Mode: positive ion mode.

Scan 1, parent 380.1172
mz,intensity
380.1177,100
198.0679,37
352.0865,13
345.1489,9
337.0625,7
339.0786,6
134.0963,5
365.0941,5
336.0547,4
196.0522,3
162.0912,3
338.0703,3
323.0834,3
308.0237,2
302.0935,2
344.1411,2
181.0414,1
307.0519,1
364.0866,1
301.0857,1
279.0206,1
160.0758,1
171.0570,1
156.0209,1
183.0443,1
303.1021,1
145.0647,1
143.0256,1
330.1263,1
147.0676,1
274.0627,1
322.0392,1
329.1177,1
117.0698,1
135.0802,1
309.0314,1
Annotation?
Precursor loses C2H4 to 352.0865. Formula candidates: C20H24Cl2NO2+ (100% of fragment height). The first would be C20H23Cl2NO2 as [M+H]+. Under C20H24Cl2NO2+: fragments: 352.0865 C18H20Cl2NO2+, 344.1411 C20H23ClNO2+, 338.0703 C17H18Cl2NO2+, 336.0547 C17H16Cl2NO2+, 308.0237 C15H12Cl2NO2+, 302.0935 C17H17ClNO2+, 198.0679 C10H13ClNO+, 196.0522 C10H11ClNO+, 162.0912 C10H12NO+, 134.0963 C9H12N+. Retention time: 389 s.

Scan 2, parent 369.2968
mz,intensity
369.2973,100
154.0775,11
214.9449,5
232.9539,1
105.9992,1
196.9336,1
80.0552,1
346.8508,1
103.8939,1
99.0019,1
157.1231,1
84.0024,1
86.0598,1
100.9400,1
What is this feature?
Composition C20H42NaO4+; not identified further. Another ion of the same compound would help confirm this. Retention time: 389 s.

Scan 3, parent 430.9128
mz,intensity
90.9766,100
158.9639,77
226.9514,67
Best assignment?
Reads as salt cluster ion (C6H6O12Na7+). Retention time: 384 s.

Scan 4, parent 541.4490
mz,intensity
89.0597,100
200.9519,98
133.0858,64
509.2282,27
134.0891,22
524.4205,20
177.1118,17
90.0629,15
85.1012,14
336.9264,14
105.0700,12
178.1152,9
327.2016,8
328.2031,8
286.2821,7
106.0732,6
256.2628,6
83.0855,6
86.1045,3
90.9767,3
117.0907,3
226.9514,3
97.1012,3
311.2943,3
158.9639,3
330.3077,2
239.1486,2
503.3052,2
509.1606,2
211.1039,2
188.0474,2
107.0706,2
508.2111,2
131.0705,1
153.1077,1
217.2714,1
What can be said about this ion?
Tentative composition C28H62NO8+. The selected precursor is its M+1 isotope peak. Retention time: 383 s.

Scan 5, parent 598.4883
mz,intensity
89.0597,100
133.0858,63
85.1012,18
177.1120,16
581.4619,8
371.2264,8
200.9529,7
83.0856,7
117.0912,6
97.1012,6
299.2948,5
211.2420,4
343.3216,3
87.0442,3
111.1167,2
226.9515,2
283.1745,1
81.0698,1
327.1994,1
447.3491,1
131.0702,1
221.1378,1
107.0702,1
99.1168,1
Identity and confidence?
[M+NH4]+ of C31H64O9; a weak lead is CCCCCCCCCCCCCCCOCCOCCOCCOCCOCCOCCOCCOCCO or something close to it. Likely class: Organooxygen compounds. Retention time: 400 s.
Peak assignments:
  83.0856 C6H11+
  85.1012 C6H13+
  97.1012 C7H13+
  117.0912 C6H13O2+
  299.2948 C19H39O2+
  371.2264 C16H35O9+
  581.4619 C31H65O9+ (NH3 lost)
Possible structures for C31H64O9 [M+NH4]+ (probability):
  0.68 CCCCCCCCCCCCCCCOCCOCCOCCOCCOCCOCCOCCOCCO
  0.32 something else

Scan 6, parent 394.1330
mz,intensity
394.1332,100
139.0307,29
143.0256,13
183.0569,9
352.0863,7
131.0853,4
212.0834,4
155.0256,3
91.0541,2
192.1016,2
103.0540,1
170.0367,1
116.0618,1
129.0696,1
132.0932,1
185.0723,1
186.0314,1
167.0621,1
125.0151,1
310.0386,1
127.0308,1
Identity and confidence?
Precursor loses C3H6 to 352.0863. Low-mass fragments fit 131.0853 C10H11+, 91.0541 C7H7+. Formula candidates: C21H26Cl2NO2+ (100% of fragment height). Retention time: 398 s.

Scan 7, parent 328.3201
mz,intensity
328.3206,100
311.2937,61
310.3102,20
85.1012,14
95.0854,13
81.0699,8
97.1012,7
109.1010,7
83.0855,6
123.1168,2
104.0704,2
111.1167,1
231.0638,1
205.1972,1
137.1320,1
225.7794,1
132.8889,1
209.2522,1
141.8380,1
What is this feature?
Likely NAE 18:0, CCCCCCCCCCCCCCCCCC(=O)NCCO or a close isomer (C20H41NO2, [M+H]+). Retention time: 389 s.
Peak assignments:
  81.0699 C6H9+
  83.0855 C6H11+
  85.1012 C6H13+
  95.0854 C7H11+
  97.1012 C7H13+
  109.1010 C8H13+
  310.3102 C20H40NO+ (H2O lost)
  311.2937 C20H39O2+ (NH3 lost)
  328.3206 precursor
Possible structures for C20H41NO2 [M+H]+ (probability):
  0.82 NAE 18:0, CCCCCCCCCCCCCCCCCC(=O)NCCO
  0.18 something else

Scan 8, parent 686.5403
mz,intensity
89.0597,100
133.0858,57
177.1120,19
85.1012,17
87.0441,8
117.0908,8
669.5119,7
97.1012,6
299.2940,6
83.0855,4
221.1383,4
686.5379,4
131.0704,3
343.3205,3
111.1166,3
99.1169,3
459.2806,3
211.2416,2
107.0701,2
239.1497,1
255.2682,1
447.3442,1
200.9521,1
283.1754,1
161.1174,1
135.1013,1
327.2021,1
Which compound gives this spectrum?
[M+NH4]+ of C35H72O11; a weak lead is CCCCCCCCCCCCCCCOCCOCCOCCOCCOCCOCCOCCOCCOCCOCCO or something close to it. Likely class: Organooxygen compounds. Retention time: 396 s.
Peak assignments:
  83.0855 C6H11+
  85.1012 C6H13+
  87.0441 C4H7O2+
  89.0597 C4H9O2+
  97.1012 C7H13+
  117.0908 C6H13O2+
  133.0858 C6H13O3+
  177.1120 C8H17O4+
  299.2940 C19H39O2+
  669.5119 C35H73O11+ (NH3 lost)
  686.5379 precursor
Possible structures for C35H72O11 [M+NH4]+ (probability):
  0.63 CCCCCCCCCCCCCCCOCCOCCOCCOCCOCCOCCOCCOCCOCCOCCO
  0.37 something else

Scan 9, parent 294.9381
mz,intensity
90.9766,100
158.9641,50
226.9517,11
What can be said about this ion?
Likely inorganic or metal-containing ion. Retention time: 400 s.

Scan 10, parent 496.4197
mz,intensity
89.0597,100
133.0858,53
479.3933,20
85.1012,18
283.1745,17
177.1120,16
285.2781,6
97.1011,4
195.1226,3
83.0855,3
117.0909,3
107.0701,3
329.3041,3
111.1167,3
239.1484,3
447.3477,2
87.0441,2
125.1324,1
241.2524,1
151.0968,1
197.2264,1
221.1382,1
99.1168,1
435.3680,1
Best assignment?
[M+NH4]+ of C26H54O7; a weak lead is 3,6,9,12,15,18-Hexaoxadotriacontan-1-ol, CCCCCCCCCCCCCCOCCOCCOCCOCCOCCOCCO or something close to it. Likely class: Organooxygen compounds. Retention time: 383 s.
Peak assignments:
  85.1012 C6H13+
  97.1011 C7H13+
  283.1745 C12H27O7+
  479.3933 C26H55O7+ (NH3 lost)
Possible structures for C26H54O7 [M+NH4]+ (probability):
  0.59 3,6,9,12,15,18-Hexaoxadotriacontan-1-ol, CCCCCCCCCCCCCCOCCOCCOCCOCCOCCOCCO
  0.41 something else

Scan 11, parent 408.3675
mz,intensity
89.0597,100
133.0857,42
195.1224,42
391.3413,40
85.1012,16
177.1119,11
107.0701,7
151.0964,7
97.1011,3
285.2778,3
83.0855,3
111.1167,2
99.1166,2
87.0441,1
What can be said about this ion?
[M+NH4]+ of C22H46O5; a weak lead is 2-[2-[2-(2-tetradecoxyethoxy)ethoxy]ethoxy]ethanol, CCCCCCCCCCCCCCOCCOCCOCCOCCO or something close to it. Likely class: Organooxygen compounds. Retention time: 386 s.
Peak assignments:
  85.1012 C6H13+
  107.0701 C4H11O3+
  151.0964 C6H15O4+
  195.1224 C8H19O5+
  391.3413 C22H47O5+ (NH3 lost)
Possible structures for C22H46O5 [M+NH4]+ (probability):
  0.69 2-[2-[2-(2-tetradecoxyethoxy)ethoxy]ethoxy]ethanol, CCCCCCCCCCCCCCOCCOCCOCCOCCO
  0.31 something else

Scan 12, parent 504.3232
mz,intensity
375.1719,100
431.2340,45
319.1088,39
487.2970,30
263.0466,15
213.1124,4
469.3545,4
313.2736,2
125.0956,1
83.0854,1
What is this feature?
Tentatively CC(C)(C)c1cc2c(c(C(C)(C)C)c1)OP(=O)(O)Oc1c(cc(C(C)(C)C)cc1C(C)(C)C)C2 (C29H43O4P, [M+NH4]+). Retention time: 401 s.
Peak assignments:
  263.0466 C13H12O4P+
  319.1088 C17H20O4P+ (C12H27N lost)
  375.1719 C21H28O4P+ (C8H19N lost)
  431.2340 C25H36O4P+ (C4H11N lost)
  487.2970 C29H44O4P+ (NH3 lost)
Possible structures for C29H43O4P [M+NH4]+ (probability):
  0.63 CC(C)(C)c1cc2c(c(C(C)(C)C)c1)OP(=O)(O)Oc1c(cc(C(C)(C)C)cc1C(C)(C)C)C2
  0.37 something else

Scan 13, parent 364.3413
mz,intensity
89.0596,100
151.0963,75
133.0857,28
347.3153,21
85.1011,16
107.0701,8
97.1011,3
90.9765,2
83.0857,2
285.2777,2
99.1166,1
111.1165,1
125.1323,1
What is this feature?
[M+NH4]+ of C20H42O4; a weak lead is 2-[2-(2-tetradecoxyethoxy)ethoxy]ethanol, CCCCCCCCCCCCCCOCCOCCOCCO or something close to it. Likely class: Organooxygen compounds. Retention time: 387 s.
Peak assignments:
  85.1011 C6H13+
  107.0701 C4H11O3+
  151.0963 C6H15O4+
  347.3153 C20H43O4+ (NH3 lost)
Possible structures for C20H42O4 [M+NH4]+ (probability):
  0.61 2-[2-(2-tetradecoxyethoxy)ethoxy]ethanol, CCCCCCCCCCCCCCOCCOCCOCCO
  0.39 something else

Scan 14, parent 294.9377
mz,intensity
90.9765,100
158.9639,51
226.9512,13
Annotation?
Likely inorganic or metal-containing ion. Retention time: 388 s.

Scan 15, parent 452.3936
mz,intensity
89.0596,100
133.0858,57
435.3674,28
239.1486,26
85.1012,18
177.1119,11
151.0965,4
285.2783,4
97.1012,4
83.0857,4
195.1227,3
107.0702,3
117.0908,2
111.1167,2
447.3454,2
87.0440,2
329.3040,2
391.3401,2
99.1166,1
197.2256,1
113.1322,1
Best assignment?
Likely CCCCCCCCCCCCCCOCCOCCOCCOCCOCCO or a close isomer (C24H50O6, [M+NH4]+). Likely class: Organooxygen compounds. Retention time: 384 s.
Peak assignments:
  85.1012 C6H13+
  151.0965 C6H15O4+
  239.1486 C10H23O6+
  435.3674 C24H51O6+ (NH3 lost)
Possible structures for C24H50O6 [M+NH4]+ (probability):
  0.73 CCCCCCCCCCCCCCOCCOCCOCCOCCOCCO
  0.27 something else

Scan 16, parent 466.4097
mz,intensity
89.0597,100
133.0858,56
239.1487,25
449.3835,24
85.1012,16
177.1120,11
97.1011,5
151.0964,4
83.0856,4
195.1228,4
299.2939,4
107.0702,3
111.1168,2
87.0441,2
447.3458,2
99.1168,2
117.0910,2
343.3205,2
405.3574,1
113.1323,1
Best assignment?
[M+NH4]+ of C25H52O6; a weak lead is CCCCCCCCCCCCCCCOCCOCCOCCOCCOCCO or something close to it. Likely class: Organooxygen compounds. Retention time: 402 s.
Peak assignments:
  85.1012 C6H13+
  97.1011 C7H13+
  151.0964 C6H15O4+
  239.1487 C10H23O6+
  449.3835 C25H53O6+ (NH3 lost)
Possible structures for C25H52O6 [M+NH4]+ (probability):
  0.54 CCCCCCCCCCCCCCCOCCOCCOCCOCCOCCO
  0.46 something else

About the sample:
Listed for the study as a whole: Homo sapiens, Petrolisthes galathinus 'White Teeth'
Mass spectrometer: Q Exactive
Method: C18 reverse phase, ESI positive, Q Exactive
Extract: methanol-water (1:1)
Title: phase2 1000 teeth
Tags: Teeth, Stains
